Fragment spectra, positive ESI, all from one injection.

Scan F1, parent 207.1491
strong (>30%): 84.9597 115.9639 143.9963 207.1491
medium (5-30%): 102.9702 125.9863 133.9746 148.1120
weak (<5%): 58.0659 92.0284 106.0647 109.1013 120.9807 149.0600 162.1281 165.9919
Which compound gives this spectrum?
Best ion formula, uncertain: C12H19N2O+. This spectrum alone may not be enough to confirm it. Much of the strong signal is not assigned to this ion. Observed at 399 s.

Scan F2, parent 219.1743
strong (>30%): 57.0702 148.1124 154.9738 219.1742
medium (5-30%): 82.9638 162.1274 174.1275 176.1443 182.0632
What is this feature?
Composition C15H23O+; not identified further. This scan alone may not settle the call. Observed at 393 s.

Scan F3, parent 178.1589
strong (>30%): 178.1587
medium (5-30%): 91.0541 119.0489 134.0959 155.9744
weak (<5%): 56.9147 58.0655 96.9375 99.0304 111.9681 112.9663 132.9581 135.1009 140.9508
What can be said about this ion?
Best ion formula, uncertain: C12H20N+. Observed at 402 s.

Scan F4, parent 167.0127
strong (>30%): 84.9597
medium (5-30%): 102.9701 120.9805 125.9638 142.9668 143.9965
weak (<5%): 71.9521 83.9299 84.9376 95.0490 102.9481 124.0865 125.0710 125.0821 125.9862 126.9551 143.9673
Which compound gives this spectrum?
Likely inorganic or metal-containing ion. Observed at 397 s.

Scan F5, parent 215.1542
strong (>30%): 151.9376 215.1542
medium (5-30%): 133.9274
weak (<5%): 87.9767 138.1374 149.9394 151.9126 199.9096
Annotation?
Likely inorganic or metal-containing ion. Observed at 392 s.

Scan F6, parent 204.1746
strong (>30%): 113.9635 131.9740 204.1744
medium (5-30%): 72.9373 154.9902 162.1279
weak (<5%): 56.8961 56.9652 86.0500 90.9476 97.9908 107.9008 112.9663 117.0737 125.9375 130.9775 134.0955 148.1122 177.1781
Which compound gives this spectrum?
Composition C14H22N+; not identified further. This ion alone may not settle the call. Much of the strong signal is not assigned to this ion. Observed at 399 s.

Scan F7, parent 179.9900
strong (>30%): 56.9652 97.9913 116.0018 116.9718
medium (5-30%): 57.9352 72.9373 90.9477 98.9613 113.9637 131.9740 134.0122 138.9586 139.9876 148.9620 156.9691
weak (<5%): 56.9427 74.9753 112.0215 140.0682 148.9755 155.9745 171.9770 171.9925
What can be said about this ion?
Likely inorganic or metal-containing ion. Observed at 401 s.

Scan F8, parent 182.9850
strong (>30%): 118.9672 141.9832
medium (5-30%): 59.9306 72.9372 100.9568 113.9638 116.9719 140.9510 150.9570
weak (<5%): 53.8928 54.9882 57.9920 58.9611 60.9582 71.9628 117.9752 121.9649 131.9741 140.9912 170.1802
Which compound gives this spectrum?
Likely inorganic or metal-containing ion. Observed at 401 s.

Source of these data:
MS platform: Q Exactive
Run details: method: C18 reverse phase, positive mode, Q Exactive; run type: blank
Project: CMI - SEED - Cecum Metabolomics
Tags: rat, cecum, SEED, CMI
